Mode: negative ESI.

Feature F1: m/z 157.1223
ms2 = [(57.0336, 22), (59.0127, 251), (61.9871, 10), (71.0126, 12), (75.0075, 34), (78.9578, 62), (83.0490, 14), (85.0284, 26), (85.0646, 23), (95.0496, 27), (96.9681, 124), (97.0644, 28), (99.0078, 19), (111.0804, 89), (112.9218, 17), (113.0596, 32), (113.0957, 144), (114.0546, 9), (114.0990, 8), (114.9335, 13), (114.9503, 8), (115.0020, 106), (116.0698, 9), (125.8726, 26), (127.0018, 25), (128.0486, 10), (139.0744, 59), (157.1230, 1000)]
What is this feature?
Likely formula C9H18O2 ([M-H]-, ion C9H17O2-).
Peaks: 57.0336 C3H5O-; 59.0127 C2H3O2- loss of C7H14; 71.0126 C3H3O2- loss of C6H14; 83.0490 C5H7O- loss of C4H10O; 85.0284 C4H5O2- loss of C5H12; 85.0646 C5H9O- loss of C4H8O; 95.0496 C6H7O- loss of C3H10O; 97.0644 C6H9O- loss of C3H8O; 111.0804 C7H11O- loss of C2H6O; 113.0596 C6H9O2- loss of C3H8; 113.0957 C7H13O- loss of C2H4O; 157.1230 C9H17O2- precursor

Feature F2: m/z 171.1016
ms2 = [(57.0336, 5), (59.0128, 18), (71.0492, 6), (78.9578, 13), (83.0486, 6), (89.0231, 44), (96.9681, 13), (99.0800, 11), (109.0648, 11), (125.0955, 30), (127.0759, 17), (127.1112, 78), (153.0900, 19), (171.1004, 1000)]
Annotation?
Best ion formula, uncertain: C9H15O3-. The call may need more than this one scan.
Peaks: 57.0336 C3H5O-; 59.0128 C2H3O2-; 71.0492 C4H7O-; 83.0486 C5H7O- loss of C4H8O2; 89.0231 C3H5O3- loss of C6H10; 99.0800 C6H11O- loss of C3H4O2; 109.0648 C7H9O- loss of C2H6O2; 125.0955 C8H13O- loss of CH2O2; 127.0759 C7H11O2- loss of C2H4O; 127.1112 C8H15O- loss of CO2; 153.0900 C9H13O2- loss of H2O; 171.1004 C9H15O3- precursor

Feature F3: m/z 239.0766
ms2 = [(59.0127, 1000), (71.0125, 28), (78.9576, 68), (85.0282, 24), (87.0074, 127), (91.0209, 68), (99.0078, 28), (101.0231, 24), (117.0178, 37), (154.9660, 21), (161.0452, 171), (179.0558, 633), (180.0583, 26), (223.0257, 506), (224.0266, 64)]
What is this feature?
The ion is C8H15O8-.

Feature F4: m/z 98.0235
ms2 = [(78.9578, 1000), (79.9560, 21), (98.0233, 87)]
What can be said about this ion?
Best ion formula, uncertain: C4H4NO2-. This ion alone may not settle the call. Some main peaks are unassigned, so the spectrum may be mixed.

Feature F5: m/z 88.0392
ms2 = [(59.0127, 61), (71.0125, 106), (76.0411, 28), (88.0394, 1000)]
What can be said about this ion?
Likely formula C3H7NO2 ([M-H]-, ion C3H6NO2-). This scan alone may not settle the call.
Peaks: 59.0127 C2H3O2- loss of CH3N; 71.0125 C3H3O2- loss of NH3; 88.0394 C3H6NO2- precursor

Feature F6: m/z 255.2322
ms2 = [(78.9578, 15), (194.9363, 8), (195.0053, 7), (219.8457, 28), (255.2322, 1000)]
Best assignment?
Best ion formula, uncertain: C16H31O2-.

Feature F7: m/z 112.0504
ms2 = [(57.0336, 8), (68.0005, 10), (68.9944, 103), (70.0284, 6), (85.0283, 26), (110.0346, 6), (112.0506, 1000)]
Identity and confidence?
Best ion formula, uncertain: C4H6N3O-.

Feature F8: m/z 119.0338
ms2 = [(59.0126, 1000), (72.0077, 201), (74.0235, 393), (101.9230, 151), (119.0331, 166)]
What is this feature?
Best ion formula, uncertain: C4H7O4-.
Peaks: 59.0126 C2H3O2- loss of C2H4O2; 119.0331 C4H7O4- precursor

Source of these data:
Species named by the depositors: Rattus norvegicus
Instrument: Thermo Q Exactive HF-X Orbitrap
Sample: method: negative ion mode, reversed phase HSS T3; material: Rat H9C2 cell line; chromatography: Reversed phase; ACQUITY UPLC HSS T3 (100 x 2.1mm,1.8um)
Project: The metabolic effects of succinylation and desuccinylation of HADHB at lysine 292
